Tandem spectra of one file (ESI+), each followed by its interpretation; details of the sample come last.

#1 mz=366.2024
86.096 / 999 (C5H12N+); 173.129 / 899 (C8H17N2O2+ (C10H11NO3 lost)); 136.076 / 646 (C8H10NO+); 110.071 / 617 (C5H8N3+); 70.065 / 557 (C4H8N+); 72.081 / 550 (C4H10N+); 157.134 / 376 (C8H17N2O+); 207.113 / 348 (C11H15N2O2+ (C7H13NO3 lost)); 209.140 / 278 (C9H21O5+ (C9H7N3 lost)); 120.081 / 272 (C8H10N+); 237.135 / 272; 201.124 / 241 (C9H17N2O3+ (C9H11NO2 lost)); 84.081 / 238 (C5H10N+); 129.102 / 224 (C6H13N2O+); 101.071 / 175 (C4H9N2O+); 74.060 / 170 (C3H8NO+); 185.132 / 151 (C14H17+ (C4H11N3O5 lost)); 84.044 / 146 (C4H6NO+); 116.071 / 125 (C5H10NO2+); 221.132 / 116 (C17H17+ (CH11N3O5 lost)); 182.084 / 107; 130.087 / 98 (C6H12NO2+); 174.132 / 97; 251.154 / 90 (C17H19N2+ (CH9NO5 lost)); 166.062 / 90 (C7H8N3O2+); 60.045 / 86 (C2H6NO+); 147.116 / 79 (C11H15+); 102.056 / 70 (C4H8NO2+); 235.112 / 70 (C17H15O+ (CH13N3O4 lost)); 56.050 / 69 (C3H6N+); 159.117 / 68 (C12H15+); 156.079 / 67; 269.164 / 64 (C17H21N2O+ (CH7NO4 lost)); 166.089 / 64; 95.086 / 63 (C7H11+); 87.101 / 63
Result: Tentatively Ser-Ile-Phe, CCC(C)C(NC(=O)C(N)CO)C(=O)NC(Cc1ccccc1)C(=O)O or a related isomer (C18H27N3O5, [M+H]+). Likely class: Polypeptides. It comes off at 2.1 min.

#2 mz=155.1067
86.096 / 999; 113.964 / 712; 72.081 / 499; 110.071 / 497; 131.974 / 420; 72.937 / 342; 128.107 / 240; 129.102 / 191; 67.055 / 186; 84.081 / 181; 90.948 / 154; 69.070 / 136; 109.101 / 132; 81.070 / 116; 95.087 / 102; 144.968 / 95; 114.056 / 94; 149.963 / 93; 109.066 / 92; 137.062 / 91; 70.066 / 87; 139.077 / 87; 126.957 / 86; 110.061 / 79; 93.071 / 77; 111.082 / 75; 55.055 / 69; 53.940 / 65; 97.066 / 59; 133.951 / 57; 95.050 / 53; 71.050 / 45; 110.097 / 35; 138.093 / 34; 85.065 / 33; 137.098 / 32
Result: Precursor loses CH2O2 to 109.101, C2H4O2 to 95.087. Low-mass fragments fit 111.082 C7H11O+, 110.061 C6H8NO+, 109.101 C8H13+, 97.066 C6H9O+, 95.087 C7H11+, 93.071 C7H9+, 86.096 C5H12N+, 84.081 C5H10N+, 81.070 C6H9+, 69.070 C5H9+, 67.055 C5H7+, 55.055 C4H7+. It comes off at 2.0 min.

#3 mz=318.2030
159.113 / 999 (C7H15N2O2+ (C7H13NO3 lost)); 173.129 / 569 (C8H17N2O2+ (C6H11NO3 lost)); 86.097 / 520 (C5H12N+); 72.081 / 425 (C4H10N+); 187.108 / 302 (C8H15N2O3+ (C6H13NO2 lost)); 85.040 / 232 (C3H5N2O+); 70.065 / 215 (C4H8N+); 201.124 / 156 (C9H17N2O3+ (C5H11NO2 lost)); 116.071 / 122 (C5H10NO2+); 87.055 / 121 (C3H7N2O+); 60.045 / 115 (C2H6NO+); 143.118 / 111 (C7H15N2O+ (C7H13NO4 lost)); 127.087 / 110 (C6H11N2O+ (C8H17NO4 lost)); 84.081 / 102 (C5H10N+); 160.116 / 95; 132.102 / 92 (C6H14NO2+ (C8H14N2O3 lost)); 120.081 / 79 (C8H10N+ (C6H18N2O5 lost)); 129.102 / 77 (C6H13N2O+ (C8H15NO4 lost)); 219.134 / 76 (C9H19N2O4+ (C5H9NO lost)); 114.091 / 72 (C6H12NO+); 136.076 / 69 (C8H10NO+ (C6H18N2O4 lost)); 155.082 / 68 (C7H11N2O2+ (C7H17NO3 lost)); 318.207 / 62; 174.132 / 57; 110.072 / 50 (C5H8N3+); 150.058 / 44; 188.112 / 41; 177.103 / 37; 84.044 / 36; 113.071 / 34; 147.115 / 34; 130.087 / 32; 205.121 / 32; 87.100 / 31; 245.157 / 29; 171.116 / 29
Result: Tentatively Ser-Val-Leu, CC(C)CC(NC(=O)C(NC(=O)C(N)CO)C(C)C)C(=O)O or a related isomer (C14H27N3O5, [M+H]+). Likely class: Carboxylic acids and derivatives. It comes off at 2.0 min.
Chance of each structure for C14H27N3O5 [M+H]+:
- 0.20 Ser-Val-Ile, CCC(C)C(NC(=O)C(NC(=O)C(N)CO)C(C)C)C(=O)O
- 0.15 Ser-Val-Leu, CC(C)CC(NC(=O)C(NC(=O)C(N)CO)C(C)C)C(=O)O
- 0.07 Ser-Leu-Val, CC(C)CC(NC(=O)C(N)CO)C(=O)NC(C(=O)O)C(C)C
- 0.58 other

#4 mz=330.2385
86.097 / 999 (C5H12N+); 72.081 / 653 (C4H10N+); 185.165 / 639 (C10H21N2O+ (C6H11NO3 lost)); 173.129 / 338 (C8H17N2O2+ (C8H15NO2 lost)); 213.160 / 213 (C11H21N2O2+ (C5H11NO2 lost)); 201.124 / 184 (C9H17N2O3+ (C7H15NO lost)); 70.065 / 170 (C4H8N+); 74.060 / 142 (C3H8NO+); 187.144 / 115 (C9H19N2O2+ (C7H13NO2 lost)); 215.139 / 99 (C10H19N2O3+ (C6H13NO lost)); 84.081 / 87 (C5H10N+); 233.149 / 85 (C10H21N2O4+ (C6H11N lost)); 186.169 / 83; 128.107 / 81 (C7H14NO+); 120.081 / 69 (C8H10N+); 231.171 / 57 (C11H23N2O3+ (C5H9NO lost)); 219.134 / 54 (C9H19N2O4+ (C7H13N lost)); 116.071 / 53 (C5H10NO2+); 129.102 / 53 (C6H13N2O+); 130.087 / 50 (C6H12NO2+); 87.100 / 49; 60.045 / 45 (C2H6NO+); 132.102 / 43 (C6H14NO2+ (C10H18N2O2 lost)); 84.045 / 43 (C4H6NO+); 110.071 / 42 (C5H8N3+); 101.071 / 38; 142.123 / 37; 214.164 / 36; 118.086 / 33; 272.171 / 32; 55.055 / 29; 216.143 / 28; 175.119 / 28; 56.050 / 24; 69.070 / 22; 113.108 / 21
Result: Likely formula C16H31N3O4 ([M+H]+, ion C16H32N3O4+). It comes off at 2.0 min.
Chance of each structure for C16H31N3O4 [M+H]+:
- 0.11 Leu-Val-Val, CC(C)CC(N)C(=O)NC(C(=O)NC(C(=O)O)C(C)C)C(C)C
- 0.05 Ile-Val-Val, CCC(C)C(N)C(=O)NC(C(=O)NC(C(=O)O)C(C)C)C(C)C
- 0.05 Val-Ile-Val, CCC(C)C(NC(=O)C(N)C(C)C)C(=O)NC(C(=O)O)C(C)C
- 0.03 Val-Leu-Val, CC(C)CC(NC(=O)C(N)C(C)C)C(=O)NC(C(=O)O)C(C)C
- 0.76 other

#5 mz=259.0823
259.082 / 999 (C12H11N4O3+ (precursor)); 232.072 / 126 (C11H10N3O3+ (HCN lost)); 188.082 / 117 (C10H10N3O+ (C2HNO2 lost)); 86.096 / 36; 170.071 / 28 (C10H8N3+ (C2H3NO3 lost)); 72.081 / 24; 129.102 / 24; 84.081 / 22; 216.077 / 22 (C11H10N3O2+ (HNCO lost)); 233.075 / 19; 147.113 / 18; 70.065 / 16; 120.081 / 15; 189.086 / 15; 214.061 / 14 (C11H8N3O2+ (CH3NO lost)); 234.087 / 12; 130.086 / 12; 110.071 / 10; 130.065 / 8 (C9H8N+ (C3H3N3O3 lost)); 231.087 / 7 (C11H11N4O2+ (CO lost)); 241.072 / 6 (C12H9N4O2+ (H2O lost)); 206.092 / 5; 190.098 / 5
Result: Likely formula C12H10N4O3 ([M+H]+, ion C12H11N4O3+). Likely class: Pteridines and derivatives. It comes off at 2.0 min.
Chance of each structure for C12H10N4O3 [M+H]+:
- 0.17 11-hydroxylumichrome, Cc1cc2nc3[nH]c(=O)[nH]c(=O)c3nc2cc1CO
- 0.04 8-methoxy-7-methyl-1H-benzo[g]pteridine-2,4-dione, COc1cc2nc3[nH]c(=O)[nH]c(=O)c3nc2cc1C
- 0.03 8-(hydroxymethyl)-7-methyl-1H-benzo[g]pteridine-2,4-dione, Cc1cc2nc3c(=O)[nH]c(=O)nc-3[nH]c2cc1CO (in silico)
- 0.76 other

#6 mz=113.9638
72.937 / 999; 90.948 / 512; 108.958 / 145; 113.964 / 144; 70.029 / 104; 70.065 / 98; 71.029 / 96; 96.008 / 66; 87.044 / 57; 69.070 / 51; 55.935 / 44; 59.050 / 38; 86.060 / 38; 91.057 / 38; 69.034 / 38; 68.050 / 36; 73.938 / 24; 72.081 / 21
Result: Likely iron adduct ion: FeC2H4NO+. It comes off at 2.0 min.

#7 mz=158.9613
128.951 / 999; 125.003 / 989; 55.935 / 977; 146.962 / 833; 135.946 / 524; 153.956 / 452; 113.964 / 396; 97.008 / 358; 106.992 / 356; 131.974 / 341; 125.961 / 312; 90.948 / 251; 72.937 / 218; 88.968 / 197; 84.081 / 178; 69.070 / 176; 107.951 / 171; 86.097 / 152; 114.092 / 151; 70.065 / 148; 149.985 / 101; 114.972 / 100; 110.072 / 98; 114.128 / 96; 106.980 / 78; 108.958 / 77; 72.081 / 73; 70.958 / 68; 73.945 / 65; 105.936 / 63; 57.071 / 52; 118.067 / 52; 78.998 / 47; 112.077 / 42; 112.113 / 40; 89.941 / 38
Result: Reads as inorganic or metal-containing ion. It comes off at 1.9 min.

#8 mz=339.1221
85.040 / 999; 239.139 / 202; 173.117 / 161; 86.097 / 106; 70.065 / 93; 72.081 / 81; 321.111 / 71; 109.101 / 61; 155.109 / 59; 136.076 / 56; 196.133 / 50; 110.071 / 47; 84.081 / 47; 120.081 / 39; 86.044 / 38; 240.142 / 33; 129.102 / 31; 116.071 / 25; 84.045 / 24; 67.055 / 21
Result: Tentative formulas, best first: C12H23N2O7S+, score 0.53. The first would be C12H22N2O7S as [M+H]+. Under C12H23N2O7S+: fragments: 321.111 C12H21N2O6S+, 239.139 C12H19N2O3+, 196.133 C11H18NO2+, 173.117 C9H17O3+, 136.076 C8H10NO+, 109.101 C8H13+, 86.097 C5H12N+, 85.040 C3H5N2O+, 84.081 C5H10N+, 72.081 C4H10N+, 70.065 C4H8N+. It comes off at 2.0 min.

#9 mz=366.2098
182.081 / 999 (C9H12NO3+ (C8H16N4O lost)); 86.096 / 871 (C5H12N+); 110.071 / 702 (C5H8N3+); 223.155 / 680 (C11H19N4O+ (C6H9NO3 lost)); 251.150 / 660 (C12H19N4O2+ (C5H9NO2 lost)); 120.081 / 319 (C8H10N+); 70.065 / 307 (C4H8N+); 136.076 / 257 (C8H10NO+); 157.134 / 249 (C8H17N2O+); 72.081 / 249 (C4H10N+); 84.081 / 236 (C5H10N+); 178.134 / 218 (C10H16N3+ (C7H12N2O4 lost)); 129.102 / 199 (C6H13N2O+); 116.072 / 151; 349.200 / 128; 168.068 / 126; 84.045 / 125 (C4H6NO+); 185.129 / 114 (C9H17N2O2+ (C8H11N3O2 lost)); 331.190 / 107; 138.068 / 102; 252.153 / 98; 233.165 / 95 (C14H21N2O+ (C3H7N3O3 lost)); 130.086 / 91 (C6H12NO2+); 224.159 / 83; 74.060 / 81 (C3H8NO+); 147.116 / 79 (C11H15+); 183.085 / 71; 304.121 / 70; 164.071 / 66 (C9H10NO2+); 254.116 / 60; 152.040 / 55; 206.132 / 52; 56.050 / 51 (C3H6N+); 229.160 / 51; 108.045 / 51 (C6H6NO+); 322.138 / 46
Result: Likely formula C17H27N5O4 ([M+H]+, ion C17H28N5O4+). A better scan would help confirm this. It comes off at 1.9 min.
Chance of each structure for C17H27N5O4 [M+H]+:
- 0.04 CC(C)CC(N)C(=O)NC(Cc1cnc[nH]1)C(=O)N1CCCC1C(=O)O
- 0.03 CC(C)CC(NC(=O)C(N)Cc1cnc[nH]1)C(=O)N1CCCC1C(=O)O
- 0.03 CCC(C)C(NC(=O)C(N)Cc1cnc[nH]1)C(=O)N1CCCC1C(=O)O
- 0.90 other

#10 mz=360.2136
72.081 / 999 (C4H10N+); 86.096 / 842 (C5H12N+); 229.118 / 187 (C10H17N2O4+ (C6H13NO2 lost)); 231.170 / 154 (C11H23N2O3+ (C5H7NO3 lost)); 243.133 / 140 (C11H19N2O4+ (C5H11NO2 lost)); 201.124 / 114 (C9H17N2O3+ (C7H13NO3 lost)); 70.065 / 91 (C4H8N+); 215.139 / 74 (C10H19N2O3+ (C6H11NO3 lost)); 185.165 / 72 (C10H21N2O+ (C6H9NO5 lost)); 132.102 / 64 (C6H14NO2+); 84.081 / 64 (C5H10N+); 84.044 / 64 (C4H6NO+); 102.055 / 61 (C4H8NO2+); 129.102 / 60 (C6H13N2O+); 197.129 / 58 (C10H17N2O2+ (C6H13NO4 lost)); 73.084 / 54; 87.100 / 54; 110.071 / 48 (C5H8N3+); 118.086 / 47 (C5H12NO2+); 120.081 / 46 (C8H10N+); 116.071 / 45 (C5H10NO2+); 183.114 / 45 (C9H15N2O2+ (C7H15NO4 lost)); 228.134 / 42 (C10H18N3O3+ (C6H12O3 lost)); 136.076 / 38; 117.102 / 35; 55.055 / 34; 195.100 / 31; 130.050 / 31; 216.122 / 29; 230.121 / 29; 242.150 / 27; 232.174 / 24; 69.070 / 24; 211.107 / 24; 130.086 / 20
Result: Likely formula C16H29N3O6 ([M+H]+, ion C16H30N3O6+). It comes off at 2.0 min.
Chance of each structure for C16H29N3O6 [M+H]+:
- 0.07 Val-Glu-Ile, CCC(C)C(NC(=O)C(CCC(=O)O)NC(=O)C(N)C(C)C)C(=O)O
- 0.03 Glu-Val-Ile, CCC(C)C(NC(=O)C(NC(=O)C(N)CCC(=O)O)C(C)C)C(=O)O
- 0.90 other

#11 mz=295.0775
295.077 / 999 (C10H19N2O4S2+ (precursor)); 212.005 / 717 (C5H10NO4S2+ (C5H9N lost)); 126.022 / 520 (C2H8NO3S+ (C8H11NOS lost)); 108.011 / 332 (C2H6NO2S+ (C8H13NO2S lost)); 142.069 / 247 (C7H12NS+ (C3H7NO4S lost)); 86.096 / 125 (C5H12N+); 58.995 / 121 (C2H3S+); 86.990 / 120 (C3H3OS+); 193.994 / 84 (C5H8NO3S2+ (C5H11NO lost)); 84.081 / 67 (C5H10N+); 213.007 / 61; 214.000 / 53 (C8H8NO2S2+ (C2H11NO2 lost)); 120.081 / 52 (C8H10N+ (C2H9NO4S2 lost)); 70.065 / 52 (C4H8N+); 72.081 / 43 (C4H10N+); 86.006 / 30 (C3H4NS+); 129.102 / 27; 110.071 / 25; 136.076 / 24; 143.072 / 19; 147.113 / 18; 128.018 / 16; 130.032 / 16
Result: Likely formula C10H18N2O4S2 ([M+H]+, ion C10H19N2O4S2+). Likely class: Carboxylic acids and derivatives. It comes off at 2.0 min.
Chance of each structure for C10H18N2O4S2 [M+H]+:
- 0.48 CCC(C)C1=NC(C(=O)NCCS(=O)(=O)O)CS1
- 0.52 other

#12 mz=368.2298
110.071 / 999 (C5H8N3+); 209.140 / 276 (C10H17N4O+ (C7H13NO3 lost)); 223.155 / 272 (C11H19N4O+ (C6H11NO3 lost)); 251.151 / 264 (C12H19N4O2+ (C5H11NO2 lost)); 86.097 / 244 (C5H12N+); 237.135 / 210 (C11H17N4O2+ (C6H13NO2 lost)); 368.230 / 170 (C17H30N5O4+ (precursor)); 289.097 / 155; 72.081 / 151 (C4H10N+); 70.065 / 141 (C4H8N+); 178.134 / 95 (C10H16N3+ (C7H14N2O4 lost)); 138.066 / 92 (C6H8N3O+); 136.076 / 90 (C8H10NO+); 164.118 / 79 (C9H14N3+); 84.081 / 78 (C5H10N+); 111.075 / 67; 85.040 / 62 (C3H5N2O+); 120.081 / 54 (C8H10N+); 224.158 / 46; 252.154 / 45; 208.133 / 43 (C12H18NO2+ (C5H12N4O2 lost)); 129.104 / 43; 231.170 / 41 (C11H23N2O3+ (C6H7N3O lost)); 84.044 / 40 (C4H6NO+); 156.077 / 40; 166.062 / 36; 116.071 / 35; 210.143 / 34; 238.139 / 30; 290.104 / 28; 269.164 / 27; 332.213 / 27; 130.088 / 25; 56.050 / 23; 333.212 / 22; 192.116 / 21
Result: Likely formula C17H29N5O4 ([M+H]+, ion C17H30N5O4+). It comes off at 2.0 min.
Chance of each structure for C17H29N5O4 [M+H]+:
- 0.12 CC(C)CC(NC(=O)C(NC(=O)C(N)Cc1cnc[nH]1)C(C)C)C(=O)O
- 0.09 CCC(C)C(NC(=O)C(NC(=O)C(N)Cc1cnc[nH]1)C(C)C)C(=O)O
- 0.79 other

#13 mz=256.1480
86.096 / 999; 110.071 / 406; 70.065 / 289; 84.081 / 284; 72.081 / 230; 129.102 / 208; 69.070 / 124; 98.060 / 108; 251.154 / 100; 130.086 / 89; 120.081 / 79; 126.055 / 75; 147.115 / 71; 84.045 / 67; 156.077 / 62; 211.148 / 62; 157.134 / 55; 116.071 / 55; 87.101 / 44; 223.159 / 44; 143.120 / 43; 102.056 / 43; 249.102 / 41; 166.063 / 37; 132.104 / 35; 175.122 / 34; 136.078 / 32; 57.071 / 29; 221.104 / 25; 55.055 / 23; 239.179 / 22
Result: Low-mass fragments fit 120.081 C8H10N+, 86.096 C5H12N+, 84.081 C5H10N+, 84.045 C4H6NO+, 72.081 C4H10N+, 70.065 C4H8N+, 69.070 C5H9+. Tentative formulas, best first: C12H22N3OS+, score 0.26. It comes off at 2.1 min.

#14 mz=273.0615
273.061 / 999 (C12H9N4O4+ (precursor)); 246.051 / 247 (C11H8N3O4+ (HCN lost)); 202.061 / 195 (C10H8N3O2+ (C2HNO2 lost)); 86.097 / 125; 70.065 / 80; 84.081 / 60; 129.102 / 47; 247.054 / 45; 72.081 / 44; 230.056 / 40 (C11H8N3O3+ (HNCO lost)); 228.040 / 33 (C11H6N3O3+ (CH3NO lost)); 175.119 / 29; 120.081 / 28; 203.065 / 26; 110.072 / 26; 136.076 / 21; 130.087 / 20; 147.113 / 20; 84.045 / 19; 116.072 / 16; 74.060 / 15; 88.039 / 14; 69.070 / 11; 60.045 / 10; 144.104 / 9; 56.050 / 9; 143.120 / 9; 156.079 / 9; 128.072 / 9; 161.131 / 8; 246.016 / 8; 231.063 / 8; 184.053 / 8; 112.088 / 7; 173.132 / 7; 105.071 / 7
Result: Likely formula C12H8N4O4 ([M+H]+, ion C12H9N4O4+). Likely class: Pteridines and derivatives. It comes off at 2.0 min.
Chance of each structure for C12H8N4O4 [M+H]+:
- 0.10 5-methyl-[1,3]benzodioxolo[5,6-g]pteridine-7,9-dione, Cn1c2nc(=O)[nH]c(=O)c-2nc2cc3c(cc21)OCO3
- 0.08 7-methyl-2,4-dioxo-1H-benzo[g]pteridine-8-carboxylic acid, Cc1cc2nc3c(=O)[nH]c(=O)[nH]c3nc2cc1C(=O)O
- 0.07 8-methyl-2,4-dioxo-1H-benzo[g]pteridine-7-carboxylic acid, Cc1cc2nc3[nH]c(=O)[nH]c(=O)c3nc2cc1C(=O)O
- 0.75 other

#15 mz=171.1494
171.149 / 999 (C9H19N2O+ (precursor)); 89.071 / 819 (C3H9N2O+ (C6H10 lost)); 72.045 / 511 (C3H6NO+ (C6H13N lost)); 148.977 / 374; 150.014 / 348; 86.096 / 294 (C5H12N+ (C4H7NO lost)); 72.081 / 209 (C4H10N+ (C5H9NO lost)); 70.065 / 199 (C4H8N+ (C5H11NO lost)); 84.081 / 199 (C5H10N+ (C4H9NO lost)); 83.086 / 185 (C6H11+ (C3H8N2O lost)); 122.021 / 182; 130.967 / 131; 69.070 / 90 (C5H9+ (C4H10N2O lost)); 110.073 / 84; 125.963 / 70; 107.952 / 68; 55.055 / 68 (C4H7+ (C5H12N2O lost)); 129.104 / 66; 143.120 / 65; 132.005 / 63; 109.102 / 57 (C8H13+ (CH6N2O lost)); 126.093 / 56; 125.098 / 55; 130.088 / 52; 89.940 / 49; 67.055 / 47 (C5H7+ (C4H12N2O lost)); 130.066 / 46; 107.086 / 40 (C8H11+ (CH8N2O lost)); 112.088 / 31; 111.045 / 30; 112.077 / 29; 88.953 / 28; 128.109 / 27; 143.109 / 24; 90.075 / 24; 99.004 / 24
Result: Tentatively 3-Cyclohexyl-1,1-dimethylurea, CN(C)C(=O)NC1CCCCC1 (C9H18N2O, [M+H]+). It comes off at 2.0 min.
Chance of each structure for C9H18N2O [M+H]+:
- 0.60 3-Cyclohexyl-1,1-dimethylurea, CN(C)C(=O)NC1CCCCC1
- 0.40 other

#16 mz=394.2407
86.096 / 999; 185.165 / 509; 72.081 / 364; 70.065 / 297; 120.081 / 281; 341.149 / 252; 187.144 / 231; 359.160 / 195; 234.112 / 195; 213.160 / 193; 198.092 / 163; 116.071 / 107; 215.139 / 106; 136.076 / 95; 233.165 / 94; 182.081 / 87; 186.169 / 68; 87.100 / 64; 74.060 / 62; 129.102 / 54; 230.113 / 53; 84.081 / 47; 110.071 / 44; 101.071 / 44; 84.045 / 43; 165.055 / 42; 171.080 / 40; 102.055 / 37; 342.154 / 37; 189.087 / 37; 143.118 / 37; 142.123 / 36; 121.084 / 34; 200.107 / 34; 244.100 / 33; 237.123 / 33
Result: Low-mass fragments fit 120.081 C8H10N+, 116.071 C5H10NO2+, 86.096 C5H12N+, 74.060 C3H8NO+, 72.081 C4H10N+, 70.065 C4H8N+. It comes off at 2.0 min.

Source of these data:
Species: Mus musculus
Mass spectrometer: Q-Exactive
Preparation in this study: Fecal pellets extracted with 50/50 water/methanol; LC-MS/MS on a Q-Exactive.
Genotype: LDLR knockout
Dose: 8 weeks
Latitude and longitude as deposited: 32.84 N, 117.26 W
Time: collection 9
Cage: 4
Extract: 50/50 water/methanol
Treatment: room air control
Setting: On counter
Medium: high-fat diet
Material: feces
Study: Mouse Fecal Metabolites
Accession: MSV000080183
